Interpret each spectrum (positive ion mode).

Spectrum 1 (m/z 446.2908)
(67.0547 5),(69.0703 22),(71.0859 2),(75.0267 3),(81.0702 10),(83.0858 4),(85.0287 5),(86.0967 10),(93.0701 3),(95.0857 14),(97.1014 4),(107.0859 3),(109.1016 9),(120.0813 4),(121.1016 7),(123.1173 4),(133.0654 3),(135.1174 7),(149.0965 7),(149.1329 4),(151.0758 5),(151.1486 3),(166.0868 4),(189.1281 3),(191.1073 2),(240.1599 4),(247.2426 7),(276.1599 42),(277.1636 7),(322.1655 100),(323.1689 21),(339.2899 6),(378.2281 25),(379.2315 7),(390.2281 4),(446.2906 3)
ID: Ion C26H40NO5+, likely [M+H]+ of C26H39NO5; structure open. It comes off at 317 s.
Peak formulas, by exact mass: 67.0547 C5H7+ | 69.0703 C5H9+ | 81.0702 C6H9+ | 83.0858 C6H11+ | 85.0287 C4H5O2+ | 86.0967 C5H12N+ | 95.0857 C7H11+ | 97.1014 C7H13+ | 109.1016 C8H13+ | 120.0813 C8H10N+ | 121.1016 C9H13+ | 135.1174 C10H15+ | 149.0965 C10H13O+ | 151.0758 C9H11O2+ | 247.2426 C18H31+ | 276.1599 C16H22NO3+ | 322.1655 C17H24NO5+ | 378.2281 C21H32NO5+ (C5H8 lost) | 390.2281 C22H32NO5+ (C4H8 lost) | 446.2906 C26H40NO5+ precursor

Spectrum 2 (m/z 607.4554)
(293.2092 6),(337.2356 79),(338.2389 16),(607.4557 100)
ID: Tentative composition C34H64NaO7+. It comes off at 325 s.
Peak formulas, by exact mass: 293.2092 C16H30NaO3+ | 337.2356 C18H34NaO4+ | 607.4557 C34H64NaO7+ precursor

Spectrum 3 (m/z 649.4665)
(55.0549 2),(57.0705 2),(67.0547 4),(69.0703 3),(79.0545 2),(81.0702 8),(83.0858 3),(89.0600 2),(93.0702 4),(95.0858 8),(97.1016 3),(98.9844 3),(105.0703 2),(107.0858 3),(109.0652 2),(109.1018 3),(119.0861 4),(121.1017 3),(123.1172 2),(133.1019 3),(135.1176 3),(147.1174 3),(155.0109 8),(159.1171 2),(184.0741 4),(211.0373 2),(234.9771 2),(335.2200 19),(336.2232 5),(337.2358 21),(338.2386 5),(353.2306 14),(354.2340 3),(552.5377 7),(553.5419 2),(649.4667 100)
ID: Tentative composition C38H65O8+. This ion alone may not settle the call. It comes off at 318 s.

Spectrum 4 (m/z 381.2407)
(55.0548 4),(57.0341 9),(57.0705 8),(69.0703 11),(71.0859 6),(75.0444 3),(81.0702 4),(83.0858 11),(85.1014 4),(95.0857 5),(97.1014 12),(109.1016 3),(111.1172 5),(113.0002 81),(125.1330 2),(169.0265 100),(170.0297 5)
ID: Tentative composition C18H38O6P+. This ion alone may not settle the call. It comes off at 317 s.
Peak formulas, by exact mass: 57.0341 C3H5O+ | 57.0705 C4H9+ | 69.0703 C5H9+ | 71.0859 C5H11+ | 81.0702 C6H9+ | 83.0858 C6H11+ | 95.0857 C7H11+ | 97.1014 C7H13+ | 111.1172 C8H15+ | 113.0002 CH6O4P+ | 169.0265 C4H10O5P+

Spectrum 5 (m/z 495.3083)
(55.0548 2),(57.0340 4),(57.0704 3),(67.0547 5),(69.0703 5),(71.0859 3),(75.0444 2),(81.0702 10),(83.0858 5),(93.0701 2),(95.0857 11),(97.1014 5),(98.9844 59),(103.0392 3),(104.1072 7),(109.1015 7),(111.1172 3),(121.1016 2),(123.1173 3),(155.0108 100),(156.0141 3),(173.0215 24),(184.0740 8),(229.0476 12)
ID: Ion C24H48O8P+, likely [M+H]+ of C24H47O8P; structure open. Class: Glycerophospholipids. It comes off at 325 s.
Peak formulas, by exact mass: 67.0547 C5H7+ | 69.0703 C5H9+ | 81.0702 C6H9+ | 83.0858 C6H11+ | 95.0857 C7H11+ | 97.1014 C7H13+ | 98.9844 H4O4P+ | 109.1015 C8H13+ | 155.0108 C3H8O5P+ | 173.0215 C3H10O6P+ | 229.0476 C6H14O7P+

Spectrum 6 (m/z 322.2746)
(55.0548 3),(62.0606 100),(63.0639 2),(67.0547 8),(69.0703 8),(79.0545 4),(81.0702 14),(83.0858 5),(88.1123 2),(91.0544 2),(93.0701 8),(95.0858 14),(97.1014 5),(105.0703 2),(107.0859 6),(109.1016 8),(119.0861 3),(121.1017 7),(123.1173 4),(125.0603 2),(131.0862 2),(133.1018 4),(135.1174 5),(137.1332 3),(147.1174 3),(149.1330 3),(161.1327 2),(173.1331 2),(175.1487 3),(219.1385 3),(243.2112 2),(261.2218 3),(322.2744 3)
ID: Tentatively the lipid NAE 18:3 (C20H35NO2, [M+H]+). It comes off at 316 s.
Peak formulas, by exact mass: 62.0606 C2H8NO+ | 67.0547 C5H7+ | 69.0703 C5H9+ | 79.0545 C6H7+ | 81.0702 C6H9+ | 83.0858 C6H11+ | 93.0701 C7H9+ | 95.0858 C7H11+ | 97.1014 C7H13+ | 107.0859 C8H11+ | 109.1016 C8H13+ | 121.1017 C9H13+ | 123.1173 C9H15+ | 135.1174 C10H15+ | 322.2744 C20H36NO2+ precursor

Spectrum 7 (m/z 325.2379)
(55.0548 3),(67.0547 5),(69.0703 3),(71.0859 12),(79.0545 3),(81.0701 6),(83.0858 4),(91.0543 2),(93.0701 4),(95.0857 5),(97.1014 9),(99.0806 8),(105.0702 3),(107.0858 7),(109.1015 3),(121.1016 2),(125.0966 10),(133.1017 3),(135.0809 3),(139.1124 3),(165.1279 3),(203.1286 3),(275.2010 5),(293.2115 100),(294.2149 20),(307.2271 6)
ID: Tentatively the lipid FA 18:3;O2 methyl ester (C19H32O4, [M+H]+). It comes off at 320 s.
Peak formulas, by exact mass: 67.0547 C5H7+ | 71.0859 C5H11+ | 81.0701 C6H9+ | 83.0858 C6H11+ | 95.0857 C7H11+ | 97.1014 C7H13+ | 99.0806 C6H11O+ | 107.0858 C8H11+ | 125.0966 C8H13O+ | 275.2010 C18H27O2+ (CH6O2 lost) | 293.2115 C18H29O3+ (CH4O lost) | 307.2271 C19H31O3+ (H2O lost)

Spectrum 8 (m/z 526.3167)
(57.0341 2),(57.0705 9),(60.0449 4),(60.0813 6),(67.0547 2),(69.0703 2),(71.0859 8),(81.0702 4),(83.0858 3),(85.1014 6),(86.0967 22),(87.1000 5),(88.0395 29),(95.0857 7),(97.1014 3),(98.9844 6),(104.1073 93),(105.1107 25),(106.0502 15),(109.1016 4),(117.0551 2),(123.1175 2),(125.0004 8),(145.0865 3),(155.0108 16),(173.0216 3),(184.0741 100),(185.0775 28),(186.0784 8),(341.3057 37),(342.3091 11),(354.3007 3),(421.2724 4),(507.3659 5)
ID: Tentatively the lipid LPS 18:0 (C24H48NO9P, [M+H]+). It comes off at 322 s.
Peak formulas, by exact mass: 57.0705 C4H9+ | 60.0449 C2H6NO+ | 60.0813 C3H10N+ | 71.0859 C5H11+ | 81.0702 C6H9+ | 85.1014 C6H13+ | 86.0967 C5H12N+ | 88.0395 C3H6NO2+ | 95.0857 C7H11+ | 98.9844 H4O4P+ | 104.1073 C5H14NO+ | 106.0502 C3H8NO3+ | 125.0004 C2H6O4P+ | 155.0108 C3H8O5P+ | 184.0741 C5H15NO4P+ | 341.3057 C21H41O3+

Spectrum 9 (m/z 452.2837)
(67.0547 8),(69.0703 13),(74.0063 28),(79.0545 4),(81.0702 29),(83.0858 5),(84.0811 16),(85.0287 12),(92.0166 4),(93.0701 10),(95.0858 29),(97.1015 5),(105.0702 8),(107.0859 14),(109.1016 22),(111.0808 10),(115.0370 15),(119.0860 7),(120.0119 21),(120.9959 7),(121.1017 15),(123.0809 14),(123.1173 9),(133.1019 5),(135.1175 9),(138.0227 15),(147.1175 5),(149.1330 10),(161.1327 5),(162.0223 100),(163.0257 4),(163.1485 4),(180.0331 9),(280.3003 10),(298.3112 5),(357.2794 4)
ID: Tentatively CC(=O)NC(CS(=O)CC=C(C)CCC=C(C)CCC=C(C)CCC=C(C)C)C(=O)O (C25H41NO4S, [M+H]+). It comes off at 318 s.
Peak formulas, by exact mass: 67.0547 C5H7+ | 69.0703 C5H9+ | 74.0063 C2H4NS+ | 79.0545 C6H7+ | 81.0702 C6H9+ | 83.0858 C6H11+ | 84.0811 C5H10N+ | 85.0287 C4H5O2+ | 92.0166 C2H6NOS+ | 93.0701 C7H9+ | 95.0858 C7H11+ | 97.1015 C7H13+ | 105.0702 C8H9+ | 107.0859 C8H11+ | 109.1016 C8H13+ | 111.0808 C7H11O+ | 119.0860 C9H11+ | 120.0119 C3H6NO2S+ | 120.9959 C3H5O3S+ | 121.1017 C9H13+ | 123.0809 C8H11O+ | 123.1173 C9H15+ | 133.1019 C10H13+ | 135.1175 C10H15+ | 138.0227 C3H8NO3S+ | 147.1175 C11H15+ | 149.1330 C11H17+ | 161.1327 C12H17+ | 162.0223 C5H8NO3S+ | 163.1485 C12H19+ | 180.0331 C5H10NO4S+ | 280.3003 C19H38N+
Structure candidates for C25H41NO4S [M+H]+, most likely first: CC(=O)NC(CS(=O)CC=C(C)CCC=C(C)CCC=C(C)CCC=C(C)C)C(=O)O 0.51 | something else 0.49

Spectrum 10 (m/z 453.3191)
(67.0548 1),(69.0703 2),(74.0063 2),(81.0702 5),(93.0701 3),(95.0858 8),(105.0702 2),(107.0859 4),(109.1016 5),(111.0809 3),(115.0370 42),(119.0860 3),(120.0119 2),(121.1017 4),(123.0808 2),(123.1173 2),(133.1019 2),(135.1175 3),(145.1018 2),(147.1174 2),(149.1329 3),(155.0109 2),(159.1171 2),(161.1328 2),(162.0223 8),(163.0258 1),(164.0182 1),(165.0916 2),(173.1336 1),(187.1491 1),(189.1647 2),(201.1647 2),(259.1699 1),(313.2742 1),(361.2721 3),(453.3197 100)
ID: Tentative composition C24H46NaO6+. It comes off at 316 s.
Peak formulas, by exact mass: 69.0703 C5H9+ | 81.0702 C6H9+ | 93.0701 C7H9+ | 95.0858 C7H11+ | 105.0702 C8H9+ | 107.0859 C8H11+ | 109.1016 C8H13+ | 111.0809 C7H11O+ | 115.0370 C3H8NaO3+ | 119.0860 C9H11+ | 121.1017 C9H13+ | 123.0808 C8H11O+ | 123.1173 C9H15+ | 133.1019 C10H13+ | 135.1175 C10H15+ | 145.1018 C11H13+ | 147.1174 C11H15+ | 149.1329 C11H17+ | 159.1171 C12H15+ | 161.1328 C12H17+ | 165.0916 C10H13O2+ | 189.1647 C14H21+ | 201.1647 C15H21+ | 361.2721 C21H38NaO3+ (C3H8O3 lost) | 453.3197 C24H46NaO6+ precursor

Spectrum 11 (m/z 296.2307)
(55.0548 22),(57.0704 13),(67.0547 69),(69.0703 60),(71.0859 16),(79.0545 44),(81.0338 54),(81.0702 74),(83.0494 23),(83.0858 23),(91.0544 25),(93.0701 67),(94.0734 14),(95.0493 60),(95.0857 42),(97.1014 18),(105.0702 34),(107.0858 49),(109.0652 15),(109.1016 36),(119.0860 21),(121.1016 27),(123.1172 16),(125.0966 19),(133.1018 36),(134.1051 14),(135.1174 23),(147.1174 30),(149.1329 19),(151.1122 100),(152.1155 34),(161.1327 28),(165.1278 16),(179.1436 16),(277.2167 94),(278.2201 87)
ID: Ion C18H31O3+, likely [M+H]+ of C18H30O3; structure open. The selected precursor is its M+1 isotope peak. It comes off at 317 s.

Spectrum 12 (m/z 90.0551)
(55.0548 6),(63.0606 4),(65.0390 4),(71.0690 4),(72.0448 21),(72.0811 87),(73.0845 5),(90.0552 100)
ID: The ion is C3H8NO2+. It comes off at 323 s.

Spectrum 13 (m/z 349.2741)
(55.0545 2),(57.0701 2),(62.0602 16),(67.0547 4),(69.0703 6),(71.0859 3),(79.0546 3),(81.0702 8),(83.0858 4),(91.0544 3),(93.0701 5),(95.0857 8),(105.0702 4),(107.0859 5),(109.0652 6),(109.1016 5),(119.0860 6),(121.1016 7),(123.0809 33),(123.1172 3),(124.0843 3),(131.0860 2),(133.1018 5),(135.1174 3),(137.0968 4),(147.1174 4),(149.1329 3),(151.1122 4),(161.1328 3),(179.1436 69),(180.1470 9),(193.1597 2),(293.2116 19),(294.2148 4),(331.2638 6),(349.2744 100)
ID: [M+H]+ of C22H36O3; a weak lead is 12,15-Epoxy-13,14-dimethyleicosa-10,12,14-trienoic acid, CCCCCc1oc(C=CCCCCCCCCC(=O)O)c(C)c1C or something close to it. It comes off at 323 s.
Peak formulas, by exact mass: 67.0547 C5H7+ | 69.0703 C5H9+ | 71.0859 C5H11+ | 81.0702 C6H9+ | 83.0858 C6H11+ | 91.0544 C7H7+ | 93.0701 C7H9+ | 95.0857 C7H11+ | 105.0702 C8H9+ | 107.0859 C8H11+ | 109.0652 C7H9O+ | 109.1016 C8H13+ | 119.0860 C9H11+ | 121.1016 C9H13+ | 123.0809 C8H11O+ | 133.1018 C10H13+ | 135.1174 C10H15+ | 137.0968 C9H13O+ | 147.1174 C11H15+ | 149.1329 C11H17+ | 151.1122 C10H15O+ | 179.1436 C12H19O+ | 293.2116 C18H29O3+ (C4H8 lost) | 331.2638 C22H35O2+ (H2O lost) | 349.2744 C22H37O3+ precursor
Structure candidates for C22H36O3 [M+H]+, most likely first: 12,15-Epoxy-13,14-dimethyleicosa-10,12,14-trienoic acid, CCCCCc1oc(C=CCCCCCCCCC(=O)O)c(C)c1C 0.63 | something else 0.37

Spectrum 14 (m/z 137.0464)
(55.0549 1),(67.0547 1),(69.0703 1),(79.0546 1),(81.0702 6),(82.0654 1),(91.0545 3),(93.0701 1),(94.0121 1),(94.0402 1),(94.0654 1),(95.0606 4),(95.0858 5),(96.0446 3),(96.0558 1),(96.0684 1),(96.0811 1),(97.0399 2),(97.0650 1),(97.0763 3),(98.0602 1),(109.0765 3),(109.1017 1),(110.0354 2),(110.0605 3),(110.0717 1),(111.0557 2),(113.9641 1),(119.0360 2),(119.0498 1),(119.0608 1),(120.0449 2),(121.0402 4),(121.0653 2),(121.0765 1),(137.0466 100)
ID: Tentative composition C5H5N4O+. A better scan would help confirm this. It comes off at 325 s.

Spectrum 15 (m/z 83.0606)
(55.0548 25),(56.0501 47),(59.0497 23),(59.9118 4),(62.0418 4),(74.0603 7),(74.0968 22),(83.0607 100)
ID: The ion is C4H7N2+. Possibly formed in the source. It comes off at 314 s.

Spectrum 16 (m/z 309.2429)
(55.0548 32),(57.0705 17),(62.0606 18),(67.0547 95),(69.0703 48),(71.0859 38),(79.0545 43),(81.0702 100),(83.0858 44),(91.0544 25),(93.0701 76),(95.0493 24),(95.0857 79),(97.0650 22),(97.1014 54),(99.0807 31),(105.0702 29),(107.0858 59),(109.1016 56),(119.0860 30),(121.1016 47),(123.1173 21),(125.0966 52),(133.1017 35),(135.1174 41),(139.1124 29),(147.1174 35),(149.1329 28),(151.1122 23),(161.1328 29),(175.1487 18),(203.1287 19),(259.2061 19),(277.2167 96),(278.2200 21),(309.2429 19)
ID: Tentatively the lipid FA 18:3;O methyl ester (C19H32O3, [M+H]+). It comes off at 317 s.
Peak formulas, by exact mass: 55.0548 C4H7+ | 57.0705 C4H9+ | 67.0547 C5H7+ | 69.0703 C5H9+ | 71.0859 C5H11+ | 79.0545 C6H7+ | 81.0702 C6H9+ | 83.0858 C6H11+ | 91.0544 C7H7+ | 93.0701 C7H9+ | 95.0493 C6H7O+ | 95.0857 C7H11+ | 97.0650 C6H9O+ | 97.1014 C7H13+ | 99.0807 C6H11O+ | 105.0702 C8H9+ | 107.0858 C8H11+ | 109.1016 C8H13+ | 119.0860 C9H11+ | 121.1016 C9H13+ | 123.1173 C9H15+ | 125.0966 C8H13O+ | 133.1017 C10H13+ | 135.1174 C10H15+ | 139.1124 C9H15O+ | 147.1174 C11H15+ | 149.1329 C11H17+ | 151.1122 C10H15O+ | 161.1328 C12H17+ | 175.1487 C13H19+ | 259.2061 C18H27O+ (CH6O2 lost) | 277.2167 C18H29O2+ (CH4O lost) | 309.2429 C19H33O3+ precursor

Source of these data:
Organism: Mus musculus
Mass spectrometer: Q Exactive
Material: feces
Data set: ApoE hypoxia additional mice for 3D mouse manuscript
